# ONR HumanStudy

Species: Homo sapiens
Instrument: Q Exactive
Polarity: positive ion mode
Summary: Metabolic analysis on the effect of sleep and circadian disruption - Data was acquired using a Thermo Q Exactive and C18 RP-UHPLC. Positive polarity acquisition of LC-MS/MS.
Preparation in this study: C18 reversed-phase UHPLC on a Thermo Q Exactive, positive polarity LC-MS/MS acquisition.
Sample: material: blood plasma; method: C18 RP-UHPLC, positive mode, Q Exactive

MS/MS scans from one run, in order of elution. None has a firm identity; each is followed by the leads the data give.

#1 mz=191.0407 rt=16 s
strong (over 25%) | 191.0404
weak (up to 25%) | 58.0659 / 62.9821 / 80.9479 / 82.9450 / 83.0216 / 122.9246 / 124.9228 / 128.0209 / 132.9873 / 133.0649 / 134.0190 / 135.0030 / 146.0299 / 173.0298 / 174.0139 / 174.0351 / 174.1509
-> Precursor loses NH3 to 174.0139, H2O to 173.0298.

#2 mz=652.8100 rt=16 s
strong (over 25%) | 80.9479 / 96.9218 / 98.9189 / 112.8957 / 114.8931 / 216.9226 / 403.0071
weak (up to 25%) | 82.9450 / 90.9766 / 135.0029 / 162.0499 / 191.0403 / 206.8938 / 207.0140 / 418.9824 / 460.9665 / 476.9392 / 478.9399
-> Reads as inorganic or metal-containing ion.

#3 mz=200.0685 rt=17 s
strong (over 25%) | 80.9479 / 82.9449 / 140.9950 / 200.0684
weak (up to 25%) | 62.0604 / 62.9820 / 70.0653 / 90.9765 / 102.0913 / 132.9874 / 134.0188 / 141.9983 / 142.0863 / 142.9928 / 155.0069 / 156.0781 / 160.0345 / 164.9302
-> The ion is C7H15KNO3+. Another ion of the same compound would help confirm this.

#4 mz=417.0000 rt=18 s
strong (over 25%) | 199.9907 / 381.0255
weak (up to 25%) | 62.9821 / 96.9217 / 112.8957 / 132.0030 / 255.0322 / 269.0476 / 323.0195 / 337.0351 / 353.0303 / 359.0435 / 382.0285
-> Precursor loses HCl to 381.0255. Candidate ion formulas, none certain: C19H15BrClN2O2+ (75% of fragment height).

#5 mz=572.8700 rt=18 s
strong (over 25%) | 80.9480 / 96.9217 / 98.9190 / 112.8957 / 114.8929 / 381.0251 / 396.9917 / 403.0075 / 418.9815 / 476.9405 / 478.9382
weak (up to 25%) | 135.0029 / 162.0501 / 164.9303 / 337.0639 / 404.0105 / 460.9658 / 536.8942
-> Reads as inorganic or metal-containing ion.

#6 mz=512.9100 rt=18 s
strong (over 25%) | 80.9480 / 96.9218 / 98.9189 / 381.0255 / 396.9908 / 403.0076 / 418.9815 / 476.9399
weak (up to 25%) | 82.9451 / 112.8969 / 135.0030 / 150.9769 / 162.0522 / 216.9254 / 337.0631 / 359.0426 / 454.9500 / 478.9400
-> Reads as inorganic or metal-containing ion.

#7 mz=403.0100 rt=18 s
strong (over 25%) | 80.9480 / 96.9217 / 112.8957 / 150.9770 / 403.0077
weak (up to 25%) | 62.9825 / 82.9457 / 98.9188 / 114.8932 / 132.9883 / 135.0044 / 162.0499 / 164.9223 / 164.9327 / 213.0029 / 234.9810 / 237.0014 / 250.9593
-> Reads as inorganic or metal-containing ion.

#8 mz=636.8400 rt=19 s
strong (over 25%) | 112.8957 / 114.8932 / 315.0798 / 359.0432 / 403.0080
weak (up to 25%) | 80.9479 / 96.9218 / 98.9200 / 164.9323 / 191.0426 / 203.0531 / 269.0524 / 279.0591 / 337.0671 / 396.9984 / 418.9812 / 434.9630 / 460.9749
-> Reads as inorganic or metal-containing ion. This scan alone may not settle the call.

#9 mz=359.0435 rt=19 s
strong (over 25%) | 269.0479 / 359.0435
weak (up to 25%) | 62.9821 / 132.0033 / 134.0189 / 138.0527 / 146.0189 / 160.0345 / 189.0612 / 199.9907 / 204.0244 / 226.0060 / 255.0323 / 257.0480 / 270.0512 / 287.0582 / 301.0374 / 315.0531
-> Precursor loses CO2 to 315.0531. Candidate ion formulas, none certain: C15H11N4O5S+ (95% of fragment height).

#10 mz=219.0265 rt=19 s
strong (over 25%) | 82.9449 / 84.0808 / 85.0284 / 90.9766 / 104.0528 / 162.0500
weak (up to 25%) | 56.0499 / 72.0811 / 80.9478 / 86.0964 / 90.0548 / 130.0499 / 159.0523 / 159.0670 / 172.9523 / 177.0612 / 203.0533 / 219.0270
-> By mass alone: 130.0499 C5H8NO3+, 90.0548 C3H8NO2+, 85.0284 C4H5O2+, 56.0499 C3H6N+.

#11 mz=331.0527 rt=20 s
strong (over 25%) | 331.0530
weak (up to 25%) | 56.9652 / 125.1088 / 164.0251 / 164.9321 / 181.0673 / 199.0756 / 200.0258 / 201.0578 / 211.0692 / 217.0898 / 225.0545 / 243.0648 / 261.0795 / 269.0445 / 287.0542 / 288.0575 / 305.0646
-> Ion formula probably C10H16KN2O8+. Another ion of the same compound would help confirm this.

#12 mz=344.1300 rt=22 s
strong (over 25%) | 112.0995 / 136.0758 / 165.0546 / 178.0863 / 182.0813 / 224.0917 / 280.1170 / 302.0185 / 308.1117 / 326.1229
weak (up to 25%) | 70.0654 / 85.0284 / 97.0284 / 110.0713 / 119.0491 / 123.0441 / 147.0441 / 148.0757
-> By mass alone: 85.0284 C4H5O2+, 70.0654 C4H8N+.

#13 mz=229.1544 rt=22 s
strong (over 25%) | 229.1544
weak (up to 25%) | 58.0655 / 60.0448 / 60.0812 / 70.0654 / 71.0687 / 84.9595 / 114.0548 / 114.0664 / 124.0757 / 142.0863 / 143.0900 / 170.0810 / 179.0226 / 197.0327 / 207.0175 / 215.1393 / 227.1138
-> Tentatively Tmap, CC(C(=O)N1CCCC1C(=O)[O-])[N+](C)(C)C (C11H21N2O3, [M]+). Class: Carboxylic acids and derivatives.
Peak assignments: 58.0655: C3H8N+; 60.0448: C2H6NO+; 60.0812: C3H10N+; 70.0654: C4H8N+; 114.0548: C5H8NO2+; 124.0757: C7H10NO+; 142.0863: C7H12NO2+ loss of C4H9NO; 170.0810: C8H12NO3+ loss of C3H9N; 215.1393: C10H19N2O3+ loss of CH2; 229.1544: C11H21N2O3+ precursor
Candidates for C11H20N2O3 [M]+, with the chance of each: Tmap, CC(C(=O)N1CCCC1C(=O)[O-])[N+](C)(C)C 0.69; other 0.31

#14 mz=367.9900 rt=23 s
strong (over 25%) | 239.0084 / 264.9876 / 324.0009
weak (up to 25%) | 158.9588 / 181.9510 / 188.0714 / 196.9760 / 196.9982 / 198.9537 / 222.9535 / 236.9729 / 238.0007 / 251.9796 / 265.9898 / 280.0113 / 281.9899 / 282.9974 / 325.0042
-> Reads as metal adduct ion.

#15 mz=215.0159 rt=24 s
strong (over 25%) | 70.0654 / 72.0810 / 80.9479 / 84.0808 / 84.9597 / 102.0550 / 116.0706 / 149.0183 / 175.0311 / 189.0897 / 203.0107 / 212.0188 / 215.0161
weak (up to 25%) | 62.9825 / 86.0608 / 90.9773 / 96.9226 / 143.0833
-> No annotation.
